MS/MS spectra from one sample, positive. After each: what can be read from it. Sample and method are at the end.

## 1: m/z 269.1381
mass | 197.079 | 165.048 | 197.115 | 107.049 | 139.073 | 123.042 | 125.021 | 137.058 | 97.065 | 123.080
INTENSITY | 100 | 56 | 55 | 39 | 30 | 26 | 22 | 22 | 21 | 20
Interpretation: Likely formula C12H22O5 ([M+Na]+, ion C12H22NaO5+). A better scan would help confirm this. Eluted at 145 s.
Assigned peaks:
- 97.065: C6H9O+
- 107.049: C7H7O+
- 123.042: C5H8NaO2+
- 123.080: C8H11O+
- 125.021: C4H6NaO3+
- 137.058: C6H10NaO2+
- 139.073: C6H12NaO2+
- 197.079: C8H14NaO4+
- 197.115: C9H18NaO3+

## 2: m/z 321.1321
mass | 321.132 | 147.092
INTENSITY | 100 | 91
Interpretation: Tentative composition C15H22NaO6+. Another ion of the same compound would help confirm this. Eluted at 147 s.

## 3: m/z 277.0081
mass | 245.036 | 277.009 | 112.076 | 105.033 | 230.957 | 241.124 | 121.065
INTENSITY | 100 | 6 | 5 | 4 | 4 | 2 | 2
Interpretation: Tentative composition C10H10N2NaO2S2+. Another ion of the same compound would help confirm this. Eluted at 151 s.
Assigned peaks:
- 105.033: C7H5O+
- 245.036: C10H10N2NaO2S+
- 277.009: C10H10N2NaO2S2+ precursor

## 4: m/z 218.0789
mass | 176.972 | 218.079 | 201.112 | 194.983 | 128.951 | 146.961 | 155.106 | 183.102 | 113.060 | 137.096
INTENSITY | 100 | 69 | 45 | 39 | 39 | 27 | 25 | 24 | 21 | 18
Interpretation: Tentative composition C10H13NNaO3+. Another ion of the same compound would help confirm this. Much of the strong signal is not assigned to this ion. Eluted at 151 s.

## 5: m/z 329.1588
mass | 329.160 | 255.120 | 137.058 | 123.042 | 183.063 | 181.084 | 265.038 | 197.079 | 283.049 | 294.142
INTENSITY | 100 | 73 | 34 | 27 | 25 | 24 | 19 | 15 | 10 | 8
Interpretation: Likely formula C14H26O7 ([M+Na]+, ion C14H26NaO7+). Eluted at 151 s.
Assigned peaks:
- 123.042: C5H8NaO2+
- 137.058: C6H10NaO2+
- 181.084: C8H14NaO3+
- 183.063: C7H12NaO4+
- 197.079: C8H14NaO4+
- 255.120: C11H20NaO5+
- 329.160: C14H26NaO7+ precursor

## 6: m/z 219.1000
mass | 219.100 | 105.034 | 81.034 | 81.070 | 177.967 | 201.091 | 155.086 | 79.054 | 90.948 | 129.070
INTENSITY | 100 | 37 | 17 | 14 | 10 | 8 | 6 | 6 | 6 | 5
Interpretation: [M+Na]+ of C11H16O3, probably Loliolide, CC1(C)CC(O)CC2(C)OC(=O)C=C12. Class: Benzofurans. Another ion of the same compound would help confirm this. Eluted at 151 s.
Assigned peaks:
- 79.054: C6H7+
- 81.034: C5H5O+
- 81.070: C6H9+
- 105.034: C7H5O+
- 129.070: C10H9+
- 219.100: C11H16NaO3+ precursor

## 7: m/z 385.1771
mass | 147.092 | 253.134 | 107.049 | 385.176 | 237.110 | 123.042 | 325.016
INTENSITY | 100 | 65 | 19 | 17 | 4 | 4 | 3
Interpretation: Tentative composition C21H25N2O5+. Eluted at 151 s.
Assigned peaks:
- 107.049: C7H7O+
- 147.092: C9H11N2+
- 253.134: C16H17N2O+
- 385.176: C21H25N2O5+ precursor

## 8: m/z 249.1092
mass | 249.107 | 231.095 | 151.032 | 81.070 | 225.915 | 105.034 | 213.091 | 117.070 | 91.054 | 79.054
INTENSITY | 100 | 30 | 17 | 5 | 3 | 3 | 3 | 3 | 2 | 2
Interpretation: Low-mass fragments fit 91.054 C7H7+, 81.070 C6H9+, 79.054 C6H7+. Eluted at 153 s.

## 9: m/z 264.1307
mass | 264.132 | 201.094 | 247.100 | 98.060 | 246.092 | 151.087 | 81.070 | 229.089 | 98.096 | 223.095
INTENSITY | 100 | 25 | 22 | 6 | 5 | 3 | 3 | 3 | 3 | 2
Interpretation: Low-mass fragments fit 98.096 C6H12N+, 81.070 C6H9+. Eluted at 153 s.

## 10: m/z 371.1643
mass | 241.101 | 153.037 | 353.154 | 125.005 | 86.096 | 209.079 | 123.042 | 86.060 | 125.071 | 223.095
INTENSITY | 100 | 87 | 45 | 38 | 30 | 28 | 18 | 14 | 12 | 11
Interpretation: Mass differences fit H2O to 353.154. Low-mass fragments fit 86.096 C5H12N+, 86.060 C4H8NO+. Possible markers: 86.096 (leucine or isoleucine immonium). Eluted at 156 s.

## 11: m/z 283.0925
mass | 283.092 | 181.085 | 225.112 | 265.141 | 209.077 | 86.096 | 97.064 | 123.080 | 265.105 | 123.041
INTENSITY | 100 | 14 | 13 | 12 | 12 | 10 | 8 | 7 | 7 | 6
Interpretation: Low-mass fragments fit 86.096 C5H12N+. Possible markers: 86.096 (leucine or isoleucine immonium). Eluted at 156 s.

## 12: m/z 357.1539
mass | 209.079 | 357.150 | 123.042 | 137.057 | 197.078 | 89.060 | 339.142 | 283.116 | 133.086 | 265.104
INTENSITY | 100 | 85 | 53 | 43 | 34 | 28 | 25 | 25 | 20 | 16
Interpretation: Tentative composition C15H26NaO8+. Eluted at 156 s.
Assigned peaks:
- 89.060: C4H9O2+
- 123.042: C5H8NaO2+
- 133.086: C6H13O3+
- 137.057: C6H10NaO2+
- 197.078: C8H14NaO4+
- 209.079: C9H14NaO4+
- 265.104: C12H18NaO5+
- 339.142: C15H24NaO7+
- 357.150: C15H26NaO8+ precursor

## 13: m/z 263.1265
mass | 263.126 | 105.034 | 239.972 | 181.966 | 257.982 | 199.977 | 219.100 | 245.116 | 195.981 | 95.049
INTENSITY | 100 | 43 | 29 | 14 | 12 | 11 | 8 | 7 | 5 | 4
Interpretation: Tentative composition C15H19O4+. Eluted at 156 s.

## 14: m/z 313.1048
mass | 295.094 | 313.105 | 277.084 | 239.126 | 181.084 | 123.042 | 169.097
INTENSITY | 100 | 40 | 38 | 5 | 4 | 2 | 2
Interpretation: Tentative composition C16H18NaO5+. Another ion of the same compound would help confirm this. Eluted at 158 s.
Assigned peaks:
- 181.084: C8H14NaO3+
- 295.094: C16H16NaO4+
- 313.105: C16H18NaO5+ precursor

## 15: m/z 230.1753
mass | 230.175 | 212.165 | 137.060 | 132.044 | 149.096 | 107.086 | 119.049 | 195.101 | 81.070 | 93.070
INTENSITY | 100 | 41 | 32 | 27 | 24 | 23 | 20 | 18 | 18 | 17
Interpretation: Tentative composition C12H24NO3+. Eluted at 159 s.
Assigned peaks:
- 81.070: C6H9+
- 93.070: C7H9+
- 107.086: C8H11+
- 119.049: C8H7O+
- 149.096: C10H13O+
- 212.165: C12H22NO2+
- 230.175: C12H24NO3+ precursor

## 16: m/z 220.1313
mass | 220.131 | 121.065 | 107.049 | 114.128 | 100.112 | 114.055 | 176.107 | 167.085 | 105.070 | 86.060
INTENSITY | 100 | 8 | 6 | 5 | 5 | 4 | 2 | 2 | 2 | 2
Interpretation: Likely formula C11H19NO2 ([M+Na]+, ion C11H19NNaO2+). Another ion of the same compound would help confirm this. Eluted at 161 s.
Assigned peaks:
- 86.060: C4H8NO+
- 100.112: C6H14N+
- 105.070: C8H9+
- 107.049: C7H7O+
- 114.055: C5H8NO2+
- 114.128: C7H16N+
- 121.065: C8H9O+
- 220.131: C11H19NNaO2+ precursor

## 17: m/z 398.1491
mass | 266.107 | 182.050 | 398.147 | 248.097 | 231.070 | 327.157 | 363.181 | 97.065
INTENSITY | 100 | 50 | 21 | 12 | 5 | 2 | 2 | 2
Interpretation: [M+H]+ of C16H23N5O5S, probably 2-Methylthioribosyl-trans-zeatin, CSc1nc(NCC=C(C)CO)c2ncn(C3OC(CO)C(O)C3O)c2n1. Eluted at 161 s.
Assigned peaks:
- 266.107: C11H16N5OS+
- 398.147: C16H24N5O5S+ precursor
Possible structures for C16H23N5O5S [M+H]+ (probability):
- 2-Methylthioribosyl-trans-zeatin, CSc1nc(NCC=C(C)CO)c2ncn(C3OC(CO)C(O)C3O)c2n1, p=71%
- something else, p=29%

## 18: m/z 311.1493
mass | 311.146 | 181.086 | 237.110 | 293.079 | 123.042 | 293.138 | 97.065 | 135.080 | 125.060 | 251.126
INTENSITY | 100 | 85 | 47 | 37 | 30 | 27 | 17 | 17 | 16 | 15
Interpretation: Mass differences fit H2O to 293.138. Eluted at 162 s.

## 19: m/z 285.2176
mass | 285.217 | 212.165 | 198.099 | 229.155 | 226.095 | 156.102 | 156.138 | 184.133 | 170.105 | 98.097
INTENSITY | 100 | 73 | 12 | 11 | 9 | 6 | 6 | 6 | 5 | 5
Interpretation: Tentative composition C15H29N2O3+. Eluted at 162 s.
Assigned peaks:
- 98.097: C6H12N+
- 156.102: C8H14NO2+
- 156.138: C9H18NO+
- 184.133: C10H18NO2+
- 212.165: C12H22NO2+
- 229.155: C11H21N2O3+
- 285.217: C15H29N2O3+ precursor

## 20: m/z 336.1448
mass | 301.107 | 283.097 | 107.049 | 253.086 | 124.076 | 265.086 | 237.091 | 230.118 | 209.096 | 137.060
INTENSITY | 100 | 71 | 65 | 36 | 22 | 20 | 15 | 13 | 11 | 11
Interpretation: Tentative composition C17H22NO6+. Eluted at 163 s.
Assigned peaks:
- 107.049: C7H7O+
- 124.076: C7H10NO+
- 137.060: C8H9O2+
- 209.096: C15H13O+
- 230.118: C14H16NO2+
- 237.091: C16H13O2+
- 253.086: C16H13O3+
- 265.086: C17H13O3+
- 283.097: C17H15O4+
- 301.107: C17H17O5+

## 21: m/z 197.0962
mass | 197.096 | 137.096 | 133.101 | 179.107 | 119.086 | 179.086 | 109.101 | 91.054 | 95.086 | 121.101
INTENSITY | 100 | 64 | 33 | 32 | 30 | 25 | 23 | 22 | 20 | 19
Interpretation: Composition C14H13O+; not identified further. Eluted at 163 s.

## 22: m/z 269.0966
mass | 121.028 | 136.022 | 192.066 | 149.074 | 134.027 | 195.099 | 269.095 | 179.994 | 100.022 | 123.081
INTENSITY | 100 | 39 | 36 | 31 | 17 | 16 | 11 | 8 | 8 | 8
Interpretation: Likely formula C12H16N2O3S ([M+H]+, ion C12H17N2O3S+). Eluted at 165 s.
Assigned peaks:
- 100.022: C4H6NS+
- 121.028: C7H5O2+
- 123.081: C8H11O+
- 134.027: C4H8NO2S+
- 136.022: C7H6NS+
- 149.074: C5H13N2OS+
- 192.066: C10H10NO3+
- 269.095: C12H17N2O3S+ precursor

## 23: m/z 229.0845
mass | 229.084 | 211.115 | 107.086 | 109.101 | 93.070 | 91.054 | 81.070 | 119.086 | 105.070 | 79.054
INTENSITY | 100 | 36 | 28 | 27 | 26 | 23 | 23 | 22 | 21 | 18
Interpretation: Low-mass fragments fit 119.086 C9H11+, 109.101 C8H13+, 107.086 C8H11+, 105.070 C8H9+, 93.070 C7H9+, 91.054 C7H7+, 81.070 C6H9+, 79.054 C6H7+. Possible markers: 91.054 (benzyl or tropylium). Eluted at 166 s.

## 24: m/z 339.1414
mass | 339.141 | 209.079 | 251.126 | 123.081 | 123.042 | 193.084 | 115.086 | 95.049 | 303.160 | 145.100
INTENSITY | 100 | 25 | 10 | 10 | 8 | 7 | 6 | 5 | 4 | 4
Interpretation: Likely formula C15H24O7 ([M+Na]+, ion C15H24NaO7+). A better scan would help confirm this. Eluted at 166 s.
Assigned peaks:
- 95.049: C6H7O+
- 123.042: C5H8NaO2+
- 123.081: C8H11O+
- 145.100: C11H13+
- 193.084: C9H14NaO3+
- 209.079: C9H14NaO4+
- 251.126: C12H20NaO4+
- 339.141: C15H24NaO7+ precursor

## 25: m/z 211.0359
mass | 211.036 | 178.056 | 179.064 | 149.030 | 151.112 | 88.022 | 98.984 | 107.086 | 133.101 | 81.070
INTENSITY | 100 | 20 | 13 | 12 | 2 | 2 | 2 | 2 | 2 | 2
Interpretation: Tentative composition C9H11N2S2+. Eluted at 166 s.
Assigned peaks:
- 81.070: C6H9+
- 88.022: C3H6NS+
- 107.086: C8H11+
- 149.030: C8H7NS+•
- 178.056: C9H10N2S+•
- 179.064: C9H11N2S+
- 211.036: C9H11N2S2+ precursor

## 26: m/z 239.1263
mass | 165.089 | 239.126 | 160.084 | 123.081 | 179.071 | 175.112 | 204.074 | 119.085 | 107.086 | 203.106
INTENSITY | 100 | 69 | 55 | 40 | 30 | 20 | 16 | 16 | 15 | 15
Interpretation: Mass differences fit 2 H2O to 203.106. Low-mass fragments fit 119.085 C9H11+, 107.086 C8H11+. Eluted at 167 s.

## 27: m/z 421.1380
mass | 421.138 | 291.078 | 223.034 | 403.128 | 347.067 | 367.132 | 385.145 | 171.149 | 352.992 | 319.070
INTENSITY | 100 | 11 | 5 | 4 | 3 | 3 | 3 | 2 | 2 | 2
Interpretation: Tentative composition C18H26N2NaO6S+. Another ion of the same compound would help confirm this. Eluted at 167 s.
Assigned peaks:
- 171.149: C9H19N2O+
- 347.067: C14H16N2NaO5S+
- 385.145: C17H25N2O6S+
- 403.128: C18H24N2NaO5S+
- 421.138: C18H26N2NaO6S+ precursor

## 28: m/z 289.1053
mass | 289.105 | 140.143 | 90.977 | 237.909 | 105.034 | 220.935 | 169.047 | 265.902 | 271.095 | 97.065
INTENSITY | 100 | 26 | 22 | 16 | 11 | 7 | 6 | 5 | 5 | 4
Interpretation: Mass differences fit H2O to 271.095. Low-mass fragments fit 140.143 C9H18N+. Eluted at 167 s.

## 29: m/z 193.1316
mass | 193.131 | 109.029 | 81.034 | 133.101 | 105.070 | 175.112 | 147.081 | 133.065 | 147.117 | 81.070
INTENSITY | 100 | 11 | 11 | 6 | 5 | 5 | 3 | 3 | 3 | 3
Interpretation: Low-mass fragments fit 147.117 C11H15+, 133.101 C10H13+, 105.070 C8H9+, 81.070 C6H9+. Eluted at 167 s.

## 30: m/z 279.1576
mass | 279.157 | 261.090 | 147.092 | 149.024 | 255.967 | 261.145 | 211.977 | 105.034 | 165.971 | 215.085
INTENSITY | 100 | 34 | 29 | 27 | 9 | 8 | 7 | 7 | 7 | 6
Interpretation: Low-mass fragments fit 147.092 C9H11N2+. Eluted at 168 s.

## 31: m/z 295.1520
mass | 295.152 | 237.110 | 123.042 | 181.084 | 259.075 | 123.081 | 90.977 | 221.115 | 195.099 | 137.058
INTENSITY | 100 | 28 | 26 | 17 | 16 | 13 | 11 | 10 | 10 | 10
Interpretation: Tentative composition C14H24NaO5+. Another ion of the same compound would help confirm this. Eluted at 169 s.
Assigned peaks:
- 123.042: C5H8NaO2+
- 123.081: C8H11O+
- 137.058: C6H10NaO2+
- 181.084: C8H14NaO3+
- 195.099: C9H16NaO3+
- 221.115: C11H18NaO3+
- 237.110: C11H18NaO4+
- 295.152: C14H24NaO5+ precursor

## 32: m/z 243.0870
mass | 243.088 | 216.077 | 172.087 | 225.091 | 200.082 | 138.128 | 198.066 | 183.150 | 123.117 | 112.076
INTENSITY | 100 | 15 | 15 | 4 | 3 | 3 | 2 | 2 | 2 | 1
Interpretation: [M+H]+ of C12H10N4O2; a weak lead is lumichrome, Cc1cc2nc3[nH]c(=O)[nH]c(=O)c3nc2cc1C or something close to it. Eluted at 170 s.
Assigned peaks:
- 172.087: C10H10N3+
- 198.066: C11H8N3O+
- 200.082: C11H10N3O+
- 216.077: C11H10N3O2+
- 243.088: C12H11N4O2+ precursor

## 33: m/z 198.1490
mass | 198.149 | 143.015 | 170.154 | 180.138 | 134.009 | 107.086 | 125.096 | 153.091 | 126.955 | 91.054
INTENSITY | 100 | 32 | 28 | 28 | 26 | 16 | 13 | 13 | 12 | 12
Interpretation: Composition C11H20NO2+; not identified further. Eluted at 170 s.
Assigned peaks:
- 91.054: C7H7+
- 107.086: C8H11+
- 125.096: C8H13O+
- 153.091: C9H13O2+
- 170.154: C10H20NO+
- 180.138: C11H18NO+
- 198.149: C11H20NO2+ precursor

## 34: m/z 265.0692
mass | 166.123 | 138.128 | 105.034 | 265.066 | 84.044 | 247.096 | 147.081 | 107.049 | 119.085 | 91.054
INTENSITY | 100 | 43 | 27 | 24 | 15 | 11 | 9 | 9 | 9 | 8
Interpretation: Composition C12H10N4NaO2+; not identified further. Another ion of the same compound would help confirm this. Eluted at 171 s.

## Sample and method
Source: Marinobacter
Instrument: Q Exactive
Preparation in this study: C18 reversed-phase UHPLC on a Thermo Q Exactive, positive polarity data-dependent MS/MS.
Study: Bacterial inhibitory zone exp 20190118
Keywords: bacteria
MassIVE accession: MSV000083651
